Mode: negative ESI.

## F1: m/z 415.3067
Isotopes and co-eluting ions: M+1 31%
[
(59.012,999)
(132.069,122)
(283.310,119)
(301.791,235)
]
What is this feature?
Tentative composition C23H43O6-. A better scan would help confirm this. It comes off at 419 s. Collision energy 40.

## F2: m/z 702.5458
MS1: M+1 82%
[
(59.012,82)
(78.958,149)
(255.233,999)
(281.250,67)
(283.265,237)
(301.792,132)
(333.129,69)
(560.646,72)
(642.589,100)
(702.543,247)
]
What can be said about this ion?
Tentatively the lipid PE O-34:1 (C39H78NO7P, [M-H]-). It comes off at 422 s. Collision energy 40.
Fragment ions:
  702.543 precursor
  283.265 C18H35O2-
  255.233 C16H31O2-
  78.958 O3P-

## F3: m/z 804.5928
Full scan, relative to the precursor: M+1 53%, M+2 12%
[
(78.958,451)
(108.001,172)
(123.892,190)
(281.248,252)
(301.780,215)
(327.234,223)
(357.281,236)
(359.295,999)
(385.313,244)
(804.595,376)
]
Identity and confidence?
Likely the lipid PE O-42:6 (C47H84NO7P, [M-H]-). It comes off at 418 s. Collision energy 40.
Fragment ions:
  804.595 precursor
  359.295 C24H39O2-
  281.248 C18H33O2-
  78.958 O3P-

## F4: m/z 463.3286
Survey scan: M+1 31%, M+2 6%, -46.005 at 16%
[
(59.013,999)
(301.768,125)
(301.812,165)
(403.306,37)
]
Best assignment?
Tentative composition C24H47O8-. A better scan would help confirm this. It comes off at 422 s. Collision energy 40.

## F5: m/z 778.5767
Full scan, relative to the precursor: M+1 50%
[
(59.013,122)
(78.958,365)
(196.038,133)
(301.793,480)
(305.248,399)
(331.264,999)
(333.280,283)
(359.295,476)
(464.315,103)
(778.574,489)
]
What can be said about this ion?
Likely the lipid PE 40:3 (C45H84NO8P, [M-H-H2O]-). Another ion of the same compound would help confirm this. It comes off at 418 s. Collision energy 40.
Fragment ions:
  778.574 precursor
  464.315 C23H47NO6P-
  359.295 C24H39O2-
  333.280 C22H37O2-
  331.264 C22H35O2-
  305.248 C20H33O2-
  196.038 C5H11NO5P-
  78.958 O3P-

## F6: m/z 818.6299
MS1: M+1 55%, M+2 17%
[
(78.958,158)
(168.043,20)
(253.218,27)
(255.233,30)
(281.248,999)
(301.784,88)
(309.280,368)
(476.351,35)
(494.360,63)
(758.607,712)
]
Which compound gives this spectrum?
Tentatively the lipid PC O-36:1 (C44H88NO7P, [M+HCOO]-). It comes off at 420 s. Collision energy 40.
Fragment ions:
  758.607 C43H85NO7P-
  494.360 C25H53NO6P-
  309.280 C20H37O2-
  281.248 C18H33O2-

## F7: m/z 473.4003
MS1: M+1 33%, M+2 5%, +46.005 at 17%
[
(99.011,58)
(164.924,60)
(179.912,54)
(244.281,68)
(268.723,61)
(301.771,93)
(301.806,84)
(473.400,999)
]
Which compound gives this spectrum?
Tentative composition C31H53O3-. A better scan would help confirm this. It comes off at 422 s. Collision energy 40.

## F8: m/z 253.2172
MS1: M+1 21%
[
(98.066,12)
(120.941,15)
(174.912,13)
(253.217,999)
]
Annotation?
Tentative composition C16H29O2-. A better scan would help confirm this. It comes off at 421 s. Collision energy 40.

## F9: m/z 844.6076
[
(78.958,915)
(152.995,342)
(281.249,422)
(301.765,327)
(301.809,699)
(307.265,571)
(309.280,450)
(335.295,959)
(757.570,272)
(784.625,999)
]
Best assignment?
Tentative composition C46H87NO10P-. The call may need more than this one scan. The spectrum may be mixed. It comes off at 421 s. Collision energy 40.

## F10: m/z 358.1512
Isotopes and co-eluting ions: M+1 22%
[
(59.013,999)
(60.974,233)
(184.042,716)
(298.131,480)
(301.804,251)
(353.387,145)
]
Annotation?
Tentative composition C16H24NO8-. It comes off at 421 s. Collision energy 40.

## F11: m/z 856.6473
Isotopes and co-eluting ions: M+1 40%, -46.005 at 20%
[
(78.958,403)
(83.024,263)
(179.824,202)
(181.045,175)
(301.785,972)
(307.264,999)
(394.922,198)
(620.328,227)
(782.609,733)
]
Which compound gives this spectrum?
Composition C48H91NO9P-; not identified further. A better scan would help confirm this. It comes off at 420 s. Collision energy 40.

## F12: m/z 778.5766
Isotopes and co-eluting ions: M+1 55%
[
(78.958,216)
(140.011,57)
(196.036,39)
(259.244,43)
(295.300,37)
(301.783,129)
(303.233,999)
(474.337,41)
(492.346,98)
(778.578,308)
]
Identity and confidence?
Likely the lipid PE 40:3 (C45H84NO8P, [M-H-H2O]-). Another ion of the same compound would help confirm this. It comes off at 423 s. Collision energy 40.
Fragment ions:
  778.578 precursor
  492.346 C25H51NO6P-
  303.233 C20H31O2-

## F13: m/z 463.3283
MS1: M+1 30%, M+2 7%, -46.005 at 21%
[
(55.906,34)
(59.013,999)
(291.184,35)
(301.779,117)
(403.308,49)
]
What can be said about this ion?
Tentative composition C24H47O8-. A better scan would help confirm this. It comes off at 418 s. Collision energy 40.

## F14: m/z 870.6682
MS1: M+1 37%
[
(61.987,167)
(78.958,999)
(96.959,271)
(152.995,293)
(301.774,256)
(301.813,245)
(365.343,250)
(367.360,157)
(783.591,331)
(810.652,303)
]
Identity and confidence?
Tentative composition C49H92NO11-. A better scan would help confirm this. Much of the strong signal is not assigned to this ion. It comes off at 419 s. Collision energy 40.

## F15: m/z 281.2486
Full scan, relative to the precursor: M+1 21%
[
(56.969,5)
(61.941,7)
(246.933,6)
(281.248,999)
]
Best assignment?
Tentative composition C18H33O2-. A better scan would help confirm this. It comes off at 419 s. Collision energy 40.

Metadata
Sample origin: Homo sapiens; Rickettsia parkeri
Instrument: Thermo Q Exactive HF hybrid Orbitrap
This injection: material: A549 cells; time: 4 days; strain: A549; treatment: Rickettsia parkeri infection
Project: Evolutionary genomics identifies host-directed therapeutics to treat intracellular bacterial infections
